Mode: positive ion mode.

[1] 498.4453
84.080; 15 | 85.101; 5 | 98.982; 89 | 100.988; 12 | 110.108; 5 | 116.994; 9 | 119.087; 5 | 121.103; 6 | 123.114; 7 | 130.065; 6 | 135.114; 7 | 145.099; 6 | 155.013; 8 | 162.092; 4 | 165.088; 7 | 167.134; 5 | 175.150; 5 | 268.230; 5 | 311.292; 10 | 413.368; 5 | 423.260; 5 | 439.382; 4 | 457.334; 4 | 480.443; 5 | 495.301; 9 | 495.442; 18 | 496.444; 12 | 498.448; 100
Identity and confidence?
By mass alone: 130.065 C9H8N+, 85.101 C6H13+, 84.080 C5H10N+. Commonly read as 84.080 (lysine or pipecolate immonium), though other structures fit. Retention time: 11.9 min.

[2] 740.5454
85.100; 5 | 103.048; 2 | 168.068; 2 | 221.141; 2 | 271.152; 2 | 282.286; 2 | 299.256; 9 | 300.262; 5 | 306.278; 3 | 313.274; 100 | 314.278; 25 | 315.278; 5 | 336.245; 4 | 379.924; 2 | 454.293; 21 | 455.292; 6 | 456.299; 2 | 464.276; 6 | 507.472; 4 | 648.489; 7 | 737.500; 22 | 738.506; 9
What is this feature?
Ion formula probably C38H79NO10P+. Likely class: Glycerophospholipids. This scan alone may not settle the call. Confidence 0.84. Retention time: 11.7 min.
Annotated peaks: m/z 85.100 C6H13+; m/z 299.256 C18H35O3+; m/z 313.274 C22H35N+•; m/z 648.489 C35H71NO7P+ loss of C3H8O3

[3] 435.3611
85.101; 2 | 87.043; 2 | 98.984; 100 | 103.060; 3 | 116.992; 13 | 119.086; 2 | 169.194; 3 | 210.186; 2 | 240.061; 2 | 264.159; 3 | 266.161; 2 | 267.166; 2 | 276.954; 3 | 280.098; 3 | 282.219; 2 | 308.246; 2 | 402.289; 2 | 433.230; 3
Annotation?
Ion C24H52O4P+, likely [M+H]+ of C24H51O4P; structure open. This scan alone may not settle the call. Confidence 0.80. Retention time: 11.7 min.
Annotated peaks: m/z 98.984 H4O4P+
Candidates for C24H51O4P [M+H]+, with the chance of each: Tris(2-ethylhexyl)phosphate, CCCCC(CC)COP(=O)(OCC(CC)CCCC)OCC(CC)CCCC, p=0.29; didodecyl hydrogen phosphate, CCCCCCCCCCCCOP(=O)(O)OCCCCCCCCCCCC, p=0.03; trioctyl phosphate, CCCCCCCCOP(=O)(OCCCCCCCC)OCCCCCCCC, p=0.03; other, p=0.65

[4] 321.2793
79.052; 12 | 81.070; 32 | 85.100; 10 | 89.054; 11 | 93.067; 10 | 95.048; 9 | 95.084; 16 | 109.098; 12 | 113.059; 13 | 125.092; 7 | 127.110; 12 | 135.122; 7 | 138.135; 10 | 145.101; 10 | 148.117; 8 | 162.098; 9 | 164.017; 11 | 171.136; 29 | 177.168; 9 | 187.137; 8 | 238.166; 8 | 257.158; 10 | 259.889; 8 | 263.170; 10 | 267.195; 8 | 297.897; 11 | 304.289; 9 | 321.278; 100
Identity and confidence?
[M+H]+ of C21H36O2; best candidate, uncertain: pregnanediol, CC(O)C1CCC2C3CCC4CC(O)CCC4(C)C3CCC12C. Retention time: 11.9 min.

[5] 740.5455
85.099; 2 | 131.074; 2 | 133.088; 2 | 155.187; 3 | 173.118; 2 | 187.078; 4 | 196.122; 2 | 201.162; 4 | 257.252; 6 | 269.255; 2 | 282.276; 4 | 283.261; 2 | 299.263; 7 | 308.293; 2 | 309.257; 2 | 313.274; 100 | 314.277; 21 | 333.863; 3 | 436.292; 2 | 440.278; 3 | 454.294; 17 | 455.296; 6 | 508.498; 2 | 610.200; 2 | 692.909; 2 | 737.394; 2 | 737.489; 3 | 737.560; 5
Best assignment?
Ion formula probably C38H79NO10P+. Likely class: Glycerophospholipids. This scan alone may not settle the call. Confidence 0.84. Retention time: 11.7 min.
Annotated peaks: m/z 201.162 C15H21+; m/z 313.274 C22H35N+•

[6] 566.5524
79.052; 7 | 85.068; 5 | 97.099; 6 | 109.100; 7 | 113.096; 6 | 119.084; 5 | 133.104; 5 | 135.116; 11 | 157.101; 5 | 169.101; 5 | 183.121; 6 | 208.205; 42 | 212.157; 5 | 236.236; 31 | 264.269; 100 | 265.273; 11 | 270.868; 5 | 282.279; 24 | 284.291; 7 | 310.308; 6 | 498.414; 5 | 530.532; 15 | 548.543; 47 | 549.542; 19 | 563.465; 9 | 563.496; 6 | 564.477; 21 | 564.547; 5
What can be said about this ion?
Ion formula probably C36H72NO3+. Retention time: 11.8 min.

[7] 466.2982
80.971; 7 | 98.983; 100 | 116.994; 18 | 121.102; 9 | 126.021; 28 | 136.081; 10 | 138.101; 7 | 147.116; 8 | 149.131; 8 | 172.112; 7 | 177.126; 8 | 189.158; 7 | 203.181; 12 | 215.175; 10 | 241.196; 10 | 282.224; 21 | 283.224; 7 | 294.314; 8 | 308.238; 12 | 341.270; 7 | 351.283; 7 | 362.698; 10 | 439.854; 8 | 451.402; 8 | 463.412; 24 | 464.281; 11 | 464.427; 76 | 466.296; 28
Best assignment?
Ion formula probably C26H44NO4S+. Much of the strong signal is not assigned to this ion. Retention time: 12.0 min.

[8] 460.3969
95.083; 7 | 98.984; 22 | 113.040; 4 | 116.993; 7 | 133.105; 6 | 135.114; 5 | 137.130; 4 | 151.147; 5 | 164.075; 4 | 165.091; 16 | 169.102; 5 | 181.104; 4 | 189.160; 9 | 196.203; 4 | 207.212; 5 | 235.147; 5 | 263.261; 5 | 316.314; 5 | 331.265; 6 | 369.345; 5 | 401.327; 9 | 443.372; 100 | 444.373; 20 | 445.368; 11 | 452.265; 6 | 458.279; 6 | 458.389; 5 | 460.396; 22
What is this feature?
Ion formula probably C26H54NO5+. This scan alone may not settle the call. Confidence 0.72. Retention time: 11.8 min.
Annotated peaks: m/z 151.147 C11H19+; m/z 443.372 C26H51O5+ loss of NH3

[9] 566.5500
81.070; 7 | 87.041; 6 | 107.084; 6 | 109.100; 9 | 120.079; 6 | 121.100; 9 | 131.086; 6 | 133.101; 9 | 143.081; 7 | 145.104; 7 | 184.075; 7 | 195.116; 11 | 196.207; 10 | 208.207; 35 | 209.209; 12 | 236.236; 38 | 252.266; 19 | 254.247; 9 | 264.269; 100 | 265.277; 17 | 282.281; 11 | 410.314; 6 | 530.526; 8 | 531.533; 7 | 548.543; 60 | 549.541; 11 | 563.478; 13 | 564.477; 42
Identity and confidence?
Composition C36H72NO3+; not identified further. Retention time: 11.8 min.

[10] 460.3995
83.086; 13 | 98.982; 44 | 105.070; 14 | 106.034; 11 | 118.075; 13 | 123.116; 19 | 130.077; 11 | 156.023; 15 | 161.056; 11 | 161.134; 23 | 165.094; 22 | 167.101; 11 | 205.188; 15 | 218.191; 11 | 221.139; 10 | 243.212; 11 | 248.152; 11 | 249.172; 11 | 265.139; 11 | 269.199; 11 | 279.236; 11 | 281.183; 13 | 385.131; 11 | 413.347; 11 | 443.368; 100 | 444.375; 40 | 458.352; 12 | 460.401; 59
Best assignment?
By mass alone: 123.116 C9H15+, 105.070 C8H9+. Retention time: 11.8 min.

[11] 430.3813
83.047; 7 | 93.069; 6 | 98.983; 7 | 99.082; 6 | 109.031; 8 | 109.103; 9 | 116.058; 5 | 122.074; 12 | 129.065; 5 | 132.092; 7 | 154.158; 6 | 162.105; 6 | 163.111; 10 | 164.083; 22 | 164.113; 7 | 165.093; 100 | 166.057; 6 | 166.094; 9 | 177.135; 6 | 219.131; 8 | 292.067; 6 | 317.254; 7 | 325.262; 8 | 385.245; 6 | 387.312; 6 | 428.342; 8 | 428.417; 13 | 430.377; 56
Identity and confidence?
By mass alone: 163.111 C11H15O+, 154.158 C10H20N+, 129.065 C5H9N2O2+, 93.069 C7H9+. Retention time: 11.9 min.

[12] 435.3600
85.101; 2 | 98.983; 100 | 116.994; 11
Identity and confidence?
Ion C24H52O4P+, likely [M+H]+ of C24H51O4P; structure open. Likely class: Organic phosphoric acids and derivatives. Confidence 0.89. Retention time: 11.8 min.
Annotated peaks: m/z 98.983 H4O4P+
Candidates for C24H51O4P [M+H]+, with the chance of each: Tris(2-ethylhexyl)phosphate, CCCCC(CC)COP(=O)(OCC(CC)CCCC)OCC(CC)CCCC, p=0.30; trioctyl phosphate, CCCCCCCCOP(=O)(OCCCCCCCC)OCCCCCCCC, p=0.08; other, p=0.62

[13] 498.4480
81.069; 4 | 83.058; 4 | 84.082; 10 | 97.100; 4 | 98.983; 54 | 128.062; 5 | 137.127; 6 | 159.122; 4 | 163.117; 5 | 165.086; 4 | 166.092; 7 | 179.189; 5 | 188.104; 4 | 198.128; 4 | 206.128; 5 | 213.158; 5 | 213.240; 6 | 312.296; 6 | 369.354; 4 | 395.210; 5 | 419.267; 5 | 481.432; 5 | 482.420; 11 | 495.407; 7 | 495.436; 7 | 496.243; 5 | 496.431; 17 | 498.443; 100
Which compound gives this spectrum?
By mass alone: 97.100 C7H13+, 81.069 C6H9+. Retention time: 11.9 min.

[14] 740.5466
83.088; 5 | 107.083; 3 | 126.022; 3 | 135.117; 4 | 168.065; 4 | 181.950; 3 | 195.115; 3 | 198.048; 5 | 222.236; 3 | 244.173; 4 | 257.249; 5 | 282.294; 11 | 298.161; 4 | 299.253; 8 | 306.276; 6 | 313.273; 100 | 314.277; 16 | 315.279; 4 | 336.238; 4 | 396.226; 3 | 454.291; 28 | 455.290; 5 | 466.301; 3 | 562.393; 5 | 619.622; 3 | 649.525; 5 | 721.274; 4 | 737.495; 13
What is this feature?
Ion formula probably C38H79NO10P+. This scan alone may not settle the call. Confidence 0.81. Retention time: 11.7 min.
Annotated peaks: m/z 306.276 C20H36NO+; m/z 313.273 C22H35N+•; m/z 454.291 C21H45NO7P+

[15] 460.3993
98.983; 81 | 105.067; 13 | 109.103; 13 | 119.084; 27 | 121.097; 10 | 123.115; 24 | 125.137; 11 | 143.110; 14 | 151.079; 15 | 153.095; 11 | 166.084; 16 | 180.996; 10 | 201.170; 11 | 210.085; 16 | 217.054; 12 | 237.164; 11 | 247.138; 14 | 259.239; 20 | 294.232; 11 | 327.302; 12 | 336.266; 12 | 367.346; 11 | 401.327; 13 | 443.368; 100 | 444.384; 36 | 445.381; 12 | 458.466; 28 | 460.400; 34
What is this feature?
Ion formula probably C26H54NO5+. Retention time: 11.8 min.

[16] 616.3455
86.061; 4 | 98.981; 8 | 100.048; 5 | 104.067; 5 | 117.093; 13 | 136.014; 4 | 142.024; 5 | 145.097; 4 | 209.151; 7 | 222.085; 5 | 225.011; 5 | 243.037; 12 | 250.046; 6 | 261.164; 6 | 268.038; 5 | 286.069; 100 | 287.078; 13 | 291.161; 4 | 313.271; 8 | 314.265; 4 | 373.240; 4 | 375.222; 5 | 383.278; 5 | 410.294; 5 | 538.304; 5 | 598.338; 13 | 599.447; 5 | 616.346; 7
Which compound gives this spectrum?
Ion C27H55NO12P+, likely [M+H]+ of C27H54NO12P; structure open. This scan alone may not settle the call. Confidence 0.74. Retention time: 11.6 min.
Annotated peaks: m/z 243.037 C9H9NO7+•; m/z 250.046 C8H13NO6P+; m/z 286.069 C15H12NO5+; m/z 287.078 C15H13NO5+•; m/z 313.271 C19H37O3+; m/z 383.278 C22H39O5+; m/z 616.346 C27H55NO12P+ (precursor)

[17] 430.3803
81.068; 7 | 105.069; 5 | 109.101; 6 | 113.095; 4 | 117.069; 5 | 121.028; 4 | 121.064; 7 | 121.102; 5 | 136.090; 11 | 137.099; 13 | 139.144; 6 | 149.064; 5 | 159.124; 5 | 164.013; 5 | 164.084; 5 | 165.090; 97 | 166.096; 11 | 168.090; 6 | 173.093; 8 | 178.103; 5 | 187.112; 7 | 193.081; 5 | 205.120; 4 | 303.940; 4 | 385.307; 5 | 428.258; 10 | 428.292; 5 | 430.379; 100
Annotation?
By mass alone: 165.090 C10H13O2+, 121.064 C8H9O+, 109.101 C8H13+. Retention time: 11.9 min.

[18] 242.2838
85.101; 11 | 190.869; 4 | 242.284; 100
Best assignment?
Composition C16H36N+; not identified further. Likely class: Organonitrogen compounds. This scan alone may not settle the call. Confidence 0.98. Retention time: 11.7 min.
Annotated peaks: m/z 85.101 C6H13+; m/z 242.284 C16H36N+ (precursor)

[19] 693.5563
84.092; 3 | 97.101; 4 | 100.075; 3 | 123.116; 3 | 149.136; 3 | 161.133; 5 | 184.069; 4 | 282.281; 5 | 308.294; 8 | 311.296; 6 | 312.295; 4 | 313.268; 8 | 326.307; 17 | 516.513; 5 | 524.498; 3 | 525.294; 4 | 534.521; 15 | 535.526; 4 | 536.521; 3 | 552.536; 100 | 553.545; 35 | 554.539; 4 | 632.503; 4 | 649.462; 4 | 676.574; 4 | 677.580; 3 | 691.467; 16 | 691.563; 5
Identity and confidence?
Likely the lipid PE-Cer 35:0;O3 (C37H77N2O7P, [M+H]+). Confidence 0.86. Retention time: 12.0 min.
Annotated peaks: m/z 97.101 C7H13+; m/z 308.294 C20H38NO+; m/z 516.513 C35H66NO+; m/z 534.521 C35H68NO2+

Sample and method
Species: Homo sapiens
Instrument: maXis
Extract: 90% ethanol
Material: feces (swab extract)
Project: AMG 500 09202016
